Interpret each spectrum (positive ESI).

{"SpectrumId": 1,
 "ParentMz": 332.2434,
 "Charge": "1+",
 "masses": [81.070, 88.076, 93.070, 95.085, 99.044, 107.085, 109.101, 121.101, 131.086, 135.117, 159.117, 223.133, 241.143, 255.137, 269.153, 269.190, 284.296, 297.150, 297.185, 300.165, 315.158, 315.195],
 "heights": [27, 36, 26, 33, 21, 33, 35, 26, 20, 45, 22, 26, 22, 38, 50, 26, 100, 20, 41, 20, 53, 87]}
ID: Ion formula probably C17H34NO5+. Retention 9.6 min.

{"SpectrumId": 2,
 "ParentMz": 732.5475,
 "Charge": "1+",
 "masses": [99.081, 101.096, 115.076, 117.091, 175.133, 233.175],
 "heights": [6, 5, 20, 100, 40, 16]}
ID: [M+NH4]+ of C36H74O13, probably PPG (12), CC(O)COC(C)COC(C)COC(C)COC(C)COC(C)COC(C)COC(C)COC(C)COC(C)COC(C)COC(C)CO. Likely class: Organooxygen compounds. Retention 9.7 min.
Structure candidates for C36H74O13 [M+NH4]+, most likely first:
  0.89 PPG (12), CC(O)COC(C)COC(C)COC(C)COC(C)COC(C)COC(C)COC(C)COC(C)COC(C)COC(C)COC(C)CO
  0.11 not listed
Peaks:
  99.081: C6H11O+
  101.096: C6H13O+
  115.076: C6H11O2+
  117.091: C6H13O2+
  175.133: C9H19O3+
  233.175: C12H25O4+

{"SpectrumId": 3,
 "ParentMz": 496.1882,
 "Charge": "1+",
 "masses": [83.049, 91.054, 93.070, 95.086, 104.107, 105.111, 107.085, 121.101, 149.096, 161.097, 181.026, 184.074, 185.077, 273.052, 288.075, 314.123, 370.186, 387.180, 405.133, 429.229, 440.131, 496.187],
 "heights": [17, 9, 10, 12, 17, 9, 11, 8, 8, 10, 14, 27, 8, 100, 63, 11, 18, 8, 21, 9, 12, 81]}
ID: By mass alone: 149.096 C10H13O+, 121.101 C9H13+, 107.085 C8H11+, 104.107 C5H14NO+, 95.086 C7H11+, 93.070 C7H9+, 91.054 C7H7+, 83.049 C5H7O+. No formula scored well. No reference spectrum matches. Retention 9.7 min.

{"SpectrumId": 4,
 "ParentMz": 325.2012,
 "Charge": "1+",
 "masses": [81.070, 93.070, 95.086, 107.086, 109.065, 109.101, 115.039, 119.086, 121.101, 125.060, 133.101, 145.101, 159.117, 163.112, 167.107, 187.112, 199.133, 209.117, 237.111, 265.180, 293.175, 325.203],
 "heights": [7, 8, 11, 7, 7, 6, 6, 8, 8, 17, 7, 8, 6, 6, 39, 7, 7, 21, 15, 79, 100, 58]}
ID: C18H29O5+; most likely C18H28O5 as [M+H]+. No structure assigned. Retention 9.5 min.
Peaks:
  81.070: C6H9+
  93.070: C7H9+
  95.086: C7H11+
  107.086: C8H11+
  109.065: C7H9O+
  109.101: C8H13+
  115.039: C5H7O3+
  119.086: C9H11+
  121.101: C9H13+
  125.060: C7H9O2+
  133.101: C10H13+ (C8H16O5 lost)
  145.101: C11H13+ (C7H16O5 lost)
  159.117: C12H15+ (C6H14O5 lost)
  163.112: C11H15O+ (C7H14O4 lost)
  167.107: C10H15O2+ (C8H14O3 lost)
  199.133: C11H19O3+ (C7H10O2 lost)
  209.117: C12H17O3+ (C6H12O2 lost)
  265.180: C16H25O3+ (C2H4O2 lost)
  293.175: C17H25O4+ (CH4O lost)
  325.203: C18H29O5+ precursor

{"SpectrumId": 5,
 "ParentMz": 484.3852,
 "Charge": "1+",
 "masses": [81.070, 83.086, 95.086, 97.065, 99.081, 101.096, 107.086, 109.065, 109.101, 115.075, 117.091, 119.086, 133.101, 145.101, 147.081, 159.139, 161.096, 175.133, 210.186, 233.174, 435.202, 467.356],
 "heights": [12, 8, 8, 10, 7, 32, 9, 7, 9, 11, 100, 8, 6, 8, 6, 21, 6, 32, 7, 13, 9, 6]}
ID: C24H54NO8+; most likely C24H50O8 as [M+NH4]+. No structure assigned. A better scan would help confirm this. Retention 9.7 min.
Structure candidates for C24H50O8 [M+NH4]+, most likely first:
  0.18 CCCOC(C)COC(C)COC(C)COC(C)COC(C)COC(C)COC(C)CO
  0.13 CC(O)COC(C)COC(C)COC(C)COC(C)COC(C)COC(C)COC(C)C (in silico)
  0.69 not listed
Peaks:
  81.070: C6H9+
  83.086: C6H11+
  95.086: C7H11+
  97.065: C6H9O+
  99.081: C6H11O+
  101.096: C6H13O+
  107.086: C8H11+
  109.065: C7H9O+
  109.101: C8H13+
  115.075: C6H11O2+
  117.091: C6H13O2+
  119.086: C9H11+
  133.101: C10H13+
  145.101: C11H13+
  147.081: C10H11O+
  159.139: C9H19O2+
  161.096: C11H13O+
  175.133: C9H19O3+
  210.186: C13H24NO+
  233.174: C12H25O4+

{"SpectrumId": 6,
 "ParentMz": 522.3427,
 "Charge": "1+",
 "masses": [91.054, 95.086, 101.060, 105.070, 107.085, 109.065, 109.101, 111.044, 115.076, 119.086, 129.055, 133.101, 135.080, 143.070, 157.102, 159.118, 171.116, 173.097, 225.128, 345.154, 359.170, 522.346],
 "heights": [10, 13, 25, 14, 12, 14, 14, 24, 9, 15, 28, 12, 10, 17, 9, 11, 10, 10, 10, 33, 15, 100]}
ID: By mass alone: 157.102 C12H13+, 143.070 C7H11O3+, 135.080 C9H11O+, 133.101 C10H13+, 129.055 C6H9O3+, 119.086 C9H11+, 115.076 C6H11O2+, 111.044 C6H7O2+, 109.101 C8H13+, 109.065 C7H9O+, 107.085 C8H11+, 105.070 C8H9+, 101.060 C5H9O2+, 95.086 C7H11+, 91.054 C7H7+. No formula scored well. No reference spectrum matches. Retention 9.4 min.

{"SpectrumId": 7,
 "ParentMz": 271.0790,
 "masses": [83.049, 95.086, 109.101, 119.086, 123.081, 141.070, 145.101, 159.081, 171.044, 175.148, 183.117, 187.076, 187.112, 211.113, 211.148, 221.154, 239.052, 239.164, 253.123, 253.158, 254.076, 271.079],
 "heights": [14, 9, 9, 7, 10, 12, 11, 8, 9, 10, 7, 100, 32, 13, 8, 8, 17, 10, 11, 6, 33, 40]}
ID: Losses from the precursor: CH4O to 239.052. Ranked ion formulas (unconfirmed): C16H15O2S+ 0.83. If right, neutral C16H14O2S, [M+H]+. Assuming C16H15O2S+: main product ions: 239.052 C15H11OS+, 187.076 C12H11O2+, 183.117 C14H15+, 171.044 C11H7O2+, 159.081 C11H11O+, 141.070 C11H9+, 123.081 C8H11O+, 119.086 C9H11+, 83.049 C5H7O+. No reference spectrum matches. Retention 9.4 min.

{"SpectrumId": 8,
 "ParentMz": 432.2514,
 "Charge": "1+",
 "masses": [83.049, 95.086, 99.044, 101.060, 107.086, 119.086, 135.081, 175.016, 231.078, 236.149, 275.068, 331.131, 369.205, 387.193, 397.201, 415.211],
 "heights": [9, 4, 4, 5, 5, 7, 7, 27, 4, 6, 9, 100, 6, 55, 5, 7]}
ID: Losses from the precursor: C2H7N to 387.193. By mass alone: 135.081 C9H11O+, 119.086 C9H11+, 107.086 C8H11+, 101.060 C5H9O2+, 83.049 C5H7O+. Ranked ion formulas (unconfirmed): C21H39NO6P+ 0.37. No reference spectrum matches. Retention 9.5 min.

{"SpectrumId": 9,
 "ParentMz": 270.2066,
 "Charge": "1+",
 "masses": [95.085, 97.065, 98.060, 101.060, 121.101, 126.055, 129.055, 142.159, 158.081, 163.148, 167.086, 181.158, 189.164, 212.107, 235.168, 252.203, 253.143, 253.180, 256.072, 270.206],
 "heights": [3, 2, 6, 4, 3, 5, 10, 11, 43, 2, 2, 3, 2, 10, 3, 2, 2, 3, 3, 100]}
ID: C15H28NO3+; most likely C15H27NO3 as [M+H]+. No structure assigned. Retention 9.4 min.
Peaks:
  95.085: C7H11+ (C8H17NO3 lost)
  97.065: C6H9O+ (C9H19NO2 lost)
  98.060: C5H8NO+ (C10H20O2 lost)
  101.060: C5H9O2+ (C10H19NO lost)
  121.101: C9H13+ (C6H15NO3 lost)
  126.055: C6H8NO2+ (C9H20O lost)
  129.055: C6H9O3+ (C9H19N lost)
  142.159: C9H20N+ (C6H8O3 lost)
  158.081: C7H12NO3+ (C8H16 lost)
  163.148: C12H19+ (C3H9NO3 lost)
  181.158: C12H21O+ (C3H7NO2 lost)
  189.164: C14H21+ (CH7NO3 lost)
  253.180: C15H25O3+ (NH3 lost)
  270.206: C15H28NO3+ precursor

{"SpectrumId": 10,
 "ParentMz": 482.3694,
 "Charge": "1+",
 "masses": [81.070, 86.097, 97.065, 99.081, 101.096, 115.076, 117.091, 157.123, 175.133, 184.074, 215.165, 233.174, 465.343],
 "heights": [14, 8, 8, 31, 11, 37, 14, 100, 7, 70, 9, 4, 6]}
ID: By mass alone: 157.123 C9H17O2+, 117.091 C6H13O2+, 115.076 C6H11O2+, 101.096 C6H13O+, 99.081 C6H11O+, 97.065 C6H9O+, 86.097 C5H12N+, 81.070 C6H9+. No formula scored well. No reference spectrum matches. Retention 9.6 min.

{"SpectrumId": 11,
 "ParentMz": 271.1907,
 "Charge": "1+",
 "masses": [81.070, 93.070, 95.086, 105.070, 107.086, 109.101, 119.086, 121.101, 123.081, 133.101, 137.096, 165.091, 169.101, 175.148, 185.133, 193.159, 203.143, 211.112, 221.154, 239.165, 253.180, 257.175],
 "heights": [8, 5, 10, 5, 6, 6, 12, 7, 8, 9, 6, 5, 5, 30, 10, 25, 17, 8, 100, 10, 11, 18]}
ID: Tentatively the lipid FA 14:2;O2 methyl ester (C15H26O4, [M+H]+). Retention 9.7 min.
Peaks:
  81.070: C6H9+ (C9H18O4 lost)
  93.070: C7H9+ (C8H18O4 lost)
  95.086: C7H11+ (C8H16O4 lost)
  105.070: C8H9+ (C7H18O4 lost)
  107.086: C8H11+ (C7H16O4 lost)
  109.101: C8H13+ (C7H14O4 lost)
  119.086: C9H11+ (C6H16O4 lost)
  121.101: C9H13+ (C6H14O4 lost)
  123.081: C8H11O+ (C7H16O3 lost)
  133.101: C10H13+ (C5H14O4 lost)
  137.096: C9H13O+ (C6H14O3 lost)
  169.101: C13H13+ (C2H14O4 lost)
  175.148: C13H19+ (C2H8O4 lost)
  185.133: C14H17+ (CH10O4 lost)
  193.159: C13H21O+ (C2H6O3 lost)
  203.143: C14H19O+ (CH8O3 lost)
  221.154: C14H21O2+ (CH6O2 lost)
  239.165: C14H23O3+ (CH4O lost)
  253.180: C15H25O3+ (H2O lost)
  257.175: C14H25O4+ (CH2 lost)

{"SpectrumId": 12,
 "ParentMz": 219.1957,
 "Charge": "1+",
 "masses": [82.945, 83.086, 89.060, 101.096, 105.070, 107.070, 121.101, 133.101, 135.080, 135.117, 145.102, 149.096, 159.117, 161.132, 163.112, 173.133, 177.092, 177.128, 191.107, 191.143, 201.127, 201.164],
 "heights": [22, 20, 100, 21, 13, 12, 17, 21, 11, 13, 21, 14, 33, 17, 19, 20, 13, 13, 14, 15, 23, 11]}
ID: Ion formula C12H27O3+; adduct and structure open. Another ion of the same compound would help confirm this. Retention 9.9 min.

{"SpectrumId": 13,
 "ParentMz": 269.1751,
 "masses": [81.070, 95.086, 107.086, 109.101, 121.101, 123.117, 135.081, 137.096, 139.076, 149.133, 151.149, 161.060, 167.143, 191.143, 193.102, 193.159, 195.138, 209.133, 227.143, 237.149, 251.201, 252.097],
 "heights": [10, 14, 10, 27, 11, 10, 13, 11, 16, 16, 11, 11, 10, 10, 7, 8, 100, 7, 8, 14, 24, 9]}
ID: C15H25O4+; most likely C15H24O4 as [M+H]+. No structure assigned. Retention 9.7 min.
Peaks:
  81.070: C6H9+ (C9H16O4 lost)
  95.086: C7H11+ (C8H14O4 lost)
  107.086: C8H11+ (C7H14O4 lost)
  109.101: C8H13+ (C7H12O4 lost)
  121.101: C9H13+ (C6H12O4 lost)
  123.117: C9H15+ (C6H10O4 lost)
  135.081: C9H11O+ (C6H14O3 lost)
  137.096: C9H13O+ (C6H12O3 lost)
  139.076: C8H11O2+ (C7H14O2 lost)
  149.133: C11H17+ (C4H8O4 lost)
  151.149: C11H19+ (C4H6O4 lost)
  167.143: C11H19O+ (C4H6O3 lost)
  191.143: C13H19O+ (C2H6O3 lost)
  193.159: C13H21O+ (C2H4O3 lost)
  195.138: C12H19O2+ (C3H6O2 lost)
  237.149: C14H21O3+ (CH4O lost)

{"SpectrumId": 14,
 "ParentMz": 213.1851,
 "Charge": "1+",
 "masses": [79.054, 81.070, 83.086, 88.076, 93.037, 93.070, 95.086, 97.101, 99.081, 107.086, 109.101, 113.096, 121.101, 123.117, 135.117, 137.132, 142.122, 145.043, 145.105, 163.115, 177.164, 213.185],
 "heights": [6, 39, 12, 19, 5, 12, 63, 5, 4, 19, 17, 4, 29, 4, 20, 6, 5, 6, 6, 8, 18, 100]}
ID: C13H25O2+; most likely C13H24O2 as [M+H]+. No structure assigned. Retention 9.4 min.
Peaks:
  79.054: C6H7+ (C7H18O2 lost)
  81.070: C6H9+ (C7H16O2 lost)
  83.086: C6H11+ (C7H14O2 lost)
  93.070: C7H9+ (C6H16O2 lost)
  95.086: C7H11+ (C6H14O2 lost)
  97.101: C7H13+ (C6H12O2 lost)
  99.081: C6H11O+ (C7H14O lost)
  107.086: C8H11+ (C5H14O2 lost)
  109.101: C8H13+ (C5H12O2 lost)
  113.096: C7H13O+ (C6H12O lost)
  123.117: C9H15+ (C4H10O2 lost)
  135.117: C10H15+ (C3H10O2 lost)
  137.132: C10H17+ (C3H8O2 lost)
  177.164: C13H21+ (2 H2O lost)
  213.185: C13H25O2+ precursor

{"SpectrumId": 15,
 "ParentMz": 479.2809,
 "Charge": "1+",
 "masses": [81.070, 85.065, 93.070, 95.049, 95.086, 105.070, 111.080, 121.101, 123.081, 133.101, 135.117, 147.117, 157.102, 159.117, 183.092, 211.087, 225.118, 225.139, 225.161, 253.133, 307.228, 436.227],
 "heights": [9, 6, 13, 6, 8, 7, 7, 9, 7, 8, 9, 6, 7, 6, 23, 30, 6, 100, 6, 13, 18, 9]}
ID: C31H35N4O+; most likely C31H34N4O as [M+H]+. No structure assigned. A better scan would help confirm this. Retention 9.4 min.
Peaks:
  81.070: C6H9+
  85.065: C5H9O+
  93.070: C7H9+
  95.049: C6H7O+
  95.086: C7H11+
  105.070: C8H9+
  111.080: C7H11O+
  121.101: C9H13+
  123.081: C8H11O+
  133.101: C10H13+
  135.117: C10H15+
  147.117: C11H15+
  157.102: C12H13+
  159.117: C12H15+
  183.092: C12H11N2+
  211.087: C13H11N2O+
  225.139: C15H17N2+
  253.133: C16H17N2O+

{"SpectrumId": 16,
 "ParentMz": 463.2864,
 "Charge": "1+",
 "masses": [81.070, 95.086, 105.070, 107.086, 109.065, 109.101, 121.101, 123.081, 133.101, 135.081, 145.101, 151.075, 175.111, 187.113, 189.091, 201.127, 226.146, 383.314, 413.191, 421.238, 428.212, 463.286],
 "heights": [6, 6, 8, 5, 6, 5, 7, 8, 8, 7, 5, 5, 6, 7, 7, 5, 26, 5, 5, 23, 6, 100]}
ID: By mass alone: 135.081 C9H11O+, 133.101 C10H13+, 123.081 C8H11O+, 121.101 C9H13+, 109.101 C8H13+, 109.065 C7H9O+, 107.086 C8H11+, 105.070 C8H9+, 95.086 C7H11+, 81.070 C6H9+. No formula scored well. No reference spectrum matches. Retention 9.4 min.

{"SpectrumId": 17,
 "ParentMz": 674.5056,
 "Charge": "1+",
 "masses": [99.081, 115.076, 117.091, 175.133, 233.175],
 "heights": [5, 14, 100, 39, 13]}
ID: [M+NH4]+ of C33H68O12, probably PPG (11), CC(O)COC(C)COC(C)COC(C)COC(C)COC(C)COC(C)COC(C)COC(C)COC(C)COC(C)CO. Likely class: Organooxygen compounds. Retention 9.4 min.
Structure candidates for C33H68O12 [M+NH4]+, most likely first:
  0.71 PPG (11), CC(O)COC(C)COC(C)COC(C)COC(C)COC(C)COC(C)COC(C)COC(C)COC(C)COC(C)CO
  0.29 not listed
Peaks:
  99.081: C6H11O+
  115.076: C6H11O2+
  117.091: C6H13O2+
  175.133: C9H19O3+
  233.175: C12H25O4+

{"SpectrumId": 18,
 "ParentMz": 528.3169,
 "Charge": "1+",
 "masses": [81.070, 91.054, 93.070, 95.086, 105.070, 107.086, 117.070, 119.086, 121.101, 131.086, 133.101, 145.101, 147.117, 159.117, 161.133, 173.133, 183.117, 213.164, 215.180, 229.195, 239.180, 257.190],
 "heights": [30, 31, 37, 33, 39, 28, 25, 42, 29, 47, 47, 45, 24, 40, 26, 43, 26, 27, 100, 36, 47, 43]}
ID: Ion formula probably C27H46NO9+. Retention 9.5 min.
Peaks:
  81.070: C6H9+
  91.054: C7H7+
  93.070: C7H9+
  95.086: C7H11+
  105.070: C8H9+
  107.086: C8H11+
  117.070: C9H9+
  119.086: C9H11+
  121.101: C9H13+
  131.086: C10H11+
  133.101: C10H13+
  145.101: C11H13+
  147.117: C11H15+
  159.117: C12H15+
  161.133: C12H17+
  173.133: C13H17+
  183.117: C14H15+
  213.164: C16H21+
  215.180: C16H23+
  229.195: C17H25+
  239.180: C18H23+
  257.190: C18H25O+

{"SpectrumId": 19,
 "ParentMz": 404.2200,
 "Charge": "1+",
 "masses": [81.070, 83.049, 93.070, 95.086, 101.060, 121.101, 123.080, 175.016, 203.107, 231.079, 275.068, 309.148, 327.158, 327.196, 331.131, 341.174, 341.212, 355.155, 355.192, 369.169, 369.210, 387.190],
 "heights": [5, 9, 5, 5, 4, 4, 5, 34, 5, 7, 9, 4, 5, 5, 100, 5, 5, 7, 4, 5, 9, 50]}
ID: Likely metal adduct ion. Retention 9.5 min.

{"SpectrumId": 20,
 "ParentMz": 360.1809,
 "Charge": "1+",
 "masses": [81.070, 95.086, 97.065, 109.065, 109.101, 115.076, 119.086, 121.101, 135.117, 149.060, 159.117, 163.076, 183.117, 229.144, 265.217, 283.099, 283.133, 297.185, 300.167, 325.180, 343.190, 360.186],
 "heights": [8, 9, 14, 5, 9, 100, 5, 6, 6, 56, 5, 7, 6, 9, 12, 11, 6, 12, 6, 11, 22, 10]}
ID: Ion formula probably C20H26NO5+. Retention 9.8 min.
Peaks:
  81.070: C6H9+
  95.086: C7H11+
  97.065: C6H9O+
  109.065: C7H9O+
  109.101: C8H13+
  115.076: C6H11O2+
  119.086: C9H11+
  121.101: C9H13+
  135.117: C10H15+
  149.060: C9H9O2+
  159.117: C12H15+
  163.076: C10H11O2+ (C10H15NO3 lost)
  183.117: C14H15+ (C6H11NO5 lost)
  229.144: C12H21O4+ (C8H5NO lost)
  283.133: C18H19O3+ (C2H7NO2 lost)

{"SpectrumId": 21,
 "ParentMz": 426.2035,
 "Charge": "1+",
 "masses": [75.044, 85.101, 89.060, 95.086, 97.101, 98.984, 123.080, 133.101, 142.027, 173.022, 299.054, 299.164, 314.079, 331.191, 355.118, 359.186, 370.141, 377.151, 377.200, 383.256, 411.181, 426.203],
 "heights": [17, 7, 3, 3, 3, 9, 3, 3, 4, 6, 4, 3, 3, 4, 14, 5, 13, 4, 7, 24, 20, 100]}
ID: Losses from the precursor: C4H8 to 370.141. By mass alone: 133.101 C10H13+, 123.080 C8H11O+, 97.101 C7H13+, 95.086 C7H11+, 89.060 C4H9O2+, 85.101 C6H13+, 75.044 C3H7O2+. No formula scored well. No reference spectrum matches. Retention 9.7 min.

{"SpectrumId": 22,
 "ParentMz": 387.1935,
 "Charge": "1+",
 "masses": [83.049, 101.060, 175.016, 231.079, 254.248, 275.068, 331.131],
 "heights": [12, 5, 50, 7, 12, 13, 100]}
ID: C21H27N2O5+; most likely C21H26N2O5 as [M+H]+. No structure assigned. Retention 9.5 min.

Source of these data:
Source given for the study: Ocean Environmental Samples
Acquired on: Q Exactive
Study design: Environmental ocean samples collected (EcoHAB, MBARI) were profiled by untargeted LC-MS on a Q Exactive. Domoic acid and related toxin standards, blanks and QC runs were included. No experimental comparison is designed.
Sample metadata: method: Q Exactive
Project: 220420 EcoHABMBARI0421 EnvMetabOrbi
Repository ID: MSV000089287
